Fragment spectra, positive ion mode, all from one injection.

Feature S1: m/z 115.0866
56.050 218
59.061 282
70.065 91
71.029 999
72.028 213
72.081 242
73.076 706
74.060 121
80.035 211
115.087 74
Neutral losses: C2H2O to 73.076, HNCO to 72.081. Likely formula C5H10N2O ([M+H]+, ion C5H11N2O+). RT = 5.8 min.
Structure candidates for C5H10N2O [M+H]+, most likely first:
- N-(1-aminopropylidene)acetamide, CCC(N)=NC(C)=O 0.06
- N-ethanimidoyl-N-methylacetamide, CC(=N)N(C)C(C)=O 0.05
- none of these 0.89

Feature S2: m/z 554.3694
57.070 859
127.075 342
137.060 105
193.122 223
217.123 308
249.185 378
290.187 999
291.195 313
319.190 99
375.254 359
Likely formula C30H48O8 ([M+NH4]+, ion C30H52NO8+). Another ion of the same compound would help confirm this. RT = 5.8 min

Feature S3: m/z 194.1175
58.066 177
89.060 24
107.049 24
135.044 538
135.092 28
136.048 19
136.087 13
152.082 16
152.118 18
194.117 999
Neutral losses: C3H9N to 135.044. Likely formula C11H16NO2 ([M]+, ion C11H16NO2+). RT = 5.8 min.
Structure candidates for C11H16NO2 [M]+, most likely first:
- (4-carboxyphenyl)methyl-trimethylazanium, C[N+](C)(C)Cc1ccc(C(=O)O)cc1 0.57
- (3-carboxyphenyl)methyl-trimethylazanium, C[N+](C)(C)Cc1cccc(C(=O)O)c1 0.06
- none of these 0.37

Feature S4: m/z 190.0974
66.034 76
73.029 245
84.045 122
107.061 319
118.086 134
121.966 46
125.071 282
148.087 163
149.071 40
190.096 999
Neutral losses: C2H2O to 148.087. Low-mass fragments fit 148.087 C8H10N3+, 107.061 C6H7N2+, 84.045 C4H6NO+. RT = 5.8 min

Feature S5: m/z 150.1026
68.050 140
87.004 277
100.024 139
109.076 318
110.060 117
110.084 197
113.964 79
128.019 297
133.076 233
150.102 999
Neutral losses: NH3 to 133.076. Ion formula C8H12N3+; adduct and structure open. A better scan would help confirm this. RT = 5.8 min

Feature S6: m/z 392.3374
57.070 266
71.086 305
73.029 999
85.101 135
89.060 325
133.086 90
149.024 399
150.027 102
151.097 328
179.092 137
Likely formula C21H42O5 ([M+NH4]+, ion C21H46NO5+). RT = 5.8 min.
Structure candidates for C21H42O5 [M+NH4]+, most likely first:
- CCCCCCCCCCCCCCOCCOCCOCCOC=O (in silico) 0.19
- none of these 0.81

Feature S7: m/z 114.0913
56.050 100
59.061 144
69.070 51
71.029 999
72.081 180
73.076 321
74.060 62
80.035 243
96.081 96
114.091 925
Neutral losses: C2H2O to 72.081. Ion formula probably C6H12NO+. Some main peaks are unassigned, so the spectrum may be mixed. RT = 5.8 min

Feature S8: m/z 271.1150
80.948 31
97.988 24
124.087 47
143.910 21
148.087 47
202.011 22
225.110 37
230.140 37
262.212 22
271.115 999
Reads as inorganic or metal-containing ion. A better scan would help confirm this. RT = 5.8 min

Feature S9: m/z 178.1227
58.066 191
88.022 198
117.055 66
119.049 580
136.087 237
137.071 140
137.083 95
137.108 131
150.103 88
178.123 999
Neutral losses: C3H9N to 119.049. Fragment formulas: 119.049 C8H7O+, 58.066 C3H8N+. Ion formula C11H16NO+; adduct and structure open. RT = 5.8 min

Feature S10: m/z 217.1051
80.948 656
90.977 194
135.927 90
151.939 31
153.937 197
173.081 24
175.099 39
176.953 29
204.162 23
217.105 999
Reads as inorganic or metal-containing ion. RT = 5.8 min

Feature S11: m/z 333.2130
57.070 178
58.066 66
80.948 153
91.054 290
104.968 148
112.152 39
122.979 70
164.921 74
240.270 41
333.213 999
Low-mass fragments fit 91.054 C7H7+, 58.066 C3H8N+, 57.070 C4H9+. RT = 5.8 min

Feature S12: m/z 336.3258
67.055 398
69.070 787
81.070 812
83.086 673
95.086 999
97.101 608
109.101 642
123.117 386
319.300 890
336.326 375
Neutral losses: NH3 to 319.300. Peaks explained: 319.300 C22H39O+, 109.101 C8H13+, 95.086 C7H11+, 83.086 C6H11+, 81.070 C6H9+, 69.070 C5H9+. A weak lead: FA 22:2 amide, C22H41NO, [M+H]+. RT = 5.8 min

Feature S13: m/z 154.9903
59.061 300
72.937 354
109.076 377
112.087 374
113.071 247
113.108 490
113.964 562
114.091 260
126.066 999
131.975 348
Likely iron adduct ion: FeC4H7N2O+. RT = 5.9 min

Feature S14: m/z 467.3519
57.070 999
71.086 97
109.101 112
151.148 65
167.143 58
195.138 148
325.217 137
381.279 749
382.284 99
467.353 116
Ion formula probably C31H47O3+. RT = 5.9 min

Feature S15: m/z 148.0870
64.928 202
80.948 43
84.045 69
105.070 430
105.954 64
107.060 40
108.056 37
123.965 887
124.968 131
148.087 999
Ion formula C8H10N3+; adduct and structure open. A better scan would help confirm this. RT = 5.9 min

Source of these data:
Source given for the study: environmental samples
Instrument: Q Exactive
Preparation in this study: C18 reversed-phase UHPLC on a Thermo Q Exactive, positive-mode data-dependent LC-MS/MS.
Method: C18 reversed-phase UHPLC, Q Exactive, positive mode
Project: EMP 500 Metabolomics
Repository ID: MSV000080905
